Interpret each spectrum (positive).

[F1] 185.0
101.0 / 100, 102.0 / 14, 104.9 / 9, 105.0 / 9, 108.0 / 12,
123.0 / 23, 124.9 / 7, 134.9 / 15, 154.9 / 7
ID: Reads as inorganic or metal-containing ion. This scan alone may not settle the call. Elutes at 2506 s.

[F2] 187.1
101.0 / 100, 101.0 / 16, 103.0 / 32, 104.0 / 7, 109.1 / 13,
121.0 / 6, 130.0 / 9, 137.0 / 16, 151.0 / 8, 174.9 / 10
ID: Reads as inorganic or metal-containing ion. This scan alone may not settle the call. Elutes at 2432 s.

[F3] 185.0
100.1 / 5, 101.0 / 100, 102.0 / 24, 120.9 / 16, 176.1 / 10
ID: Reads as inorganic or metal-containing ion. This scan alone may not settle the call. Elutes at 2449 s.

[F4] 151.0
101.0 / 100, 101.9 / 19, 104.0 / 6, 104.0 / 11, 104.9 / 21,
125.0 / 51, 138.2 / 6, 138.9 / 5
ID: Reads as inorganic or metal-containing ion. This scan alone may not settle the call. Elutes at 2417 s.

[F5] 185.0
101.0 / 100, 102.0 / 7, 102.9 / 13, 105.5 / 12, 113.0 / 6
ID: Reads as inorganic or metal-containing ion. This scan alone may not settle the call. Elutes at 2439 s.

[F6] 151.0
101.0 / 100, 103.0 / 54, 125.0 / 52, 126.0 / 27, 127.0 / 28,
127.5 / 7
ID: Reads as inorganic or metal-containing ion. This scan alone may not settle the call. Elutes at 2510 s.

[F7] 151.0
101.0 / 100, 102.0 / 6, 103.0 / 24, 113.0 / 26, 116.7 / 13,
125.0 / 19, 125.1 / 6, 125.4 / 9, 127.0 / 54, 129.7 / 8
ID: Reads as inorganic or metal-containing ion. This scan alone may not settle the call. Elutes at 2518 s.

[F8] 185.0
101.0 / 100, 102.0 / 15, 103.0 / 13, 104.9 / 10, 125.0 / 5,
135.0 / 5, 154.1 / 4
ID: Reads as inorganic or metal-containing ion. This scan alone may not settle the call. Elutes at 2425 s.

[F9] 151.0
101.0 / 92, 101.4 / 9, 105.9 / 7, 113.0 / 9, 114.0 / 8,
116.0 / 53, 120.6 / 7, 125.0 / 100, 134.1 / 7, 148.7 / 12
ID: Reads as inorganic or metal-containing ion. This scan alone may not settle the call. Elutes at 2528 s.

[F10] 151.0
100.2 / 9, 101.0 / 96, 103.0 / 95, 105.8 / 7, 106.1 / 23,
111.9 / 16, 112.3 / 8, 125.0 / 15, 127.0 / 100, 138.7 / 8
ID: Reads as inorganic or metal-containing ion. This scan alone may not settle the call. Elutes at 2524 s.

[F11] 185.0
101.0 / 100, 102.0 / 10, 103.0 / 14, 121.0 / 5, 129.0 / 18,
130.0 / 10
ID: Reads as inorganic or metal-containing ion. This scan alone may not settle the call. Elutes at 2435 s.

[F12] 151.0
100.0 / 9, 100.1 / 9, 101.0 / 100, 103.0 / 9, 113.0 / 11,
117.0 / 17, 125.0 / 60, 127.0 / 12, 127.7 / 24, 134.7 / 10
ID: Reads as inorganic or metal-containing ion. This scan alone may not settle the call. Elutes at 2493 s.

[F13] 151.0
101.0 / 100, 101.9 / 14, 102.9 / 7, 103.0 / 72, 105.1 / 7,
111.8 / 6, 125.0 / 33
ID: Reads as inorganic or metal-containing ion. This scan alone may not settle the call. Elutes at 2475 s.

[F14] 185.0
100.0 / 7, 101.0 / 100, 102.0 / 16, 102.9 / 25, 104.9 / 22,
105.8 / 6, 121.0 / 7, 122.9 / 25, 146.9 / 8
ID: Reads as inorganic or metal-containing ion. This scan alone may not settle the call. Elutes at 2502 s.

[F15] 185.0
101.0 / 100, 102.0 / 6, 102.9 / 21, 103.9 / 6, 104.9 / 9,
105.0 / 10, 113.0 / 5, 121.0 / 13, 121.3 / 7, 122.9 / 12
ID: Reads as inorganic or metal-containing ion. This scan alone may not settle the call. Elutes at 2453 s.

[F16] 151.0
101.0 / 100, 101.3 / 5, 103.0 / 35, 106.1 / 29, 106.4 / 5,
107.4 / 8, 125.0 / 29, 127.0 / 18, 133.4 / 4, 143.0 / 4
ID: Reads as inorganic or metal-containing ion. This scan alone may not settle the call. Elutes at 2441 s.

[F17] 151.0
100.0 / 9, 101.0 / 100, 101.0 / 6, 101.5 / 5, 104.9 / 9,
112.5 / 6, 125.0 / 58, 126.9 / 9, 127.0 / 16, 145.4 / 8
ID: Reads as inorganic or metal-containing ion. This scan alone may not settle the call. Elutes at 2461 s.

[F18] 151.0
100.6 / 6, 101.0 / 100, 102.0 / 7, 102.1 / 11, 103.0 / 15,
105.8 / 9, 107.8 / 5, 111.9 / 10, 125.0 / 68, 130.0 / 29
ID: Reads as inorganic or metal-containing ion. This scan alone may not settle the call. Elutes at 2431 s.

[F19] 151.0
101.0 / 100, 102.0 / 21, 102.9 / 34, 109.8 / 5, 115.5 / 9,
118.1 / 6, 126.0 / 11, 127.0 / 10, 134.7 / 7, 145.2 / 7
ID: Reads as inorganic or metal-containing ion. This scan alone may not settle the call. Elutes at 2538 s.

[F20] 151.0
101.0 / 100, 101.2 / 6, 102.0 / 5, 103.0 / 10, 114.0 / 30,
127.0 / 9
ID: Reads as inorganic or metal-containing ion. This scan alone may not settle the call. Elutes at 2548 s.

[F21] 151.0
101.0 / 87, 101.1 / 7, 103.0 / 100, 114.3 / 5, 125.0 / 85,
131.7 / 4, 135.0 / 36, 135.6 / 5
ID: Reads as inorganic or metal-containing ion. This scan alone may not settle the call. Elutes at 2542 s.

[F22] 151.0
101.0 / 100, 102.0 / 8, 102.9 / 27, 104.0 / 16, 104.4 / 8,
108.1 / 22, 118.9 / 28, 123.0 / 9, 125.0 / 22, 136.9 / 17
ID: Reads as inorganic or metal-containing ion. This scan alone may not settle the call. Elutes at 2485 s.

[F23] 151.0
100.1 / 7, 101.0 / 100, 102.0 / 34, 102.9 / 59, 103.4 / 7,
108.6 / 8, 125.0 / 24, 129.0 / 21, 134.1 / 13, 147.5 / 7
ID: Reads as inorganic or metal-containing ion. This scan alone may not settle the call. Elutes at 2479 s.

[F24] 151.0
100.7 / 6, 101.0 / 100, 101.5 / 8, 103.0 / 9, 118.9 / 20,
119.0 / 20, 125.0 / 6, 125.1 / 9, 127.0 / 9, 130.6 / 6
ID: Reads as inorganic or metal-containing ion. This scan alone may not settle the call. Elutes at 2489 s.

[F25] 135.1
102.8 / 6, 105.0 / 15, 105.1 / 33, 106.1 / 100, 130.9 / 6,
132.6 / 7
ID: Best ion formula, uncertain: C6H15O3+. This scan alone may not settle the call. Elutes at 2457 s.

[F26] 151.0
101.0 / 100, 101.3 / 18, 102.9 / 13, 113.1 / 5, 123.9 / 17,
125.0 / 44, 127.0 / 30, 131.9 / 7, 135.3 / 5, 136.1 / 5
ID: Reads as inorganic or metal-containing ion. This scan alone may not settle the call. Elutes at 2437 s.

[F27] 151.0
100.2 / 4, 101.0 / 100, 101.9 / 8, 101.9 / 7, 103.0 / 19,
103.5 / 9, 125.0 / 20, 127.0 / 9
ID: Reads as inorganic or metal-containing ion. This scan alone may not settle the call. Elutes at 2562 s.

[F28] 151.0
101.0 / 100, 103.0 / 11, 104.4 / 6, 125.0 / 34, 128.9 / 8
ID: Reads as inorganic or metal-containing ion. This scan alone may not settle the call. Elutes at 2504 s.

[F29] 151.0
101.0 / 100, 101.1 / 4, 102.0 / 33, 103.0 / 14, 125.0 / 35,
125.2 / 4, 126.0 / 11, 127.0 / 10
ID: Reads as inorganic or metal-containing ion. This scan alone may not settle the call. Elutes at 2427 s.

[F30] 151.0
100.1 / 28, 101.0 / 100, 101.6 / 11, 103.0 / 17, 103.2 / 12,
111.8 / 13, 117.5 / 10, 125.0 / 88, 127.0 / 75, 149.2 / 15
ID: Reads as inorganic or metal-containing ion. This scan alone may not settle the call. Elutes at 2447 s.

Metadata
Instrument: 6530 QTOF/MS
This injection: run type: blank
Dataset: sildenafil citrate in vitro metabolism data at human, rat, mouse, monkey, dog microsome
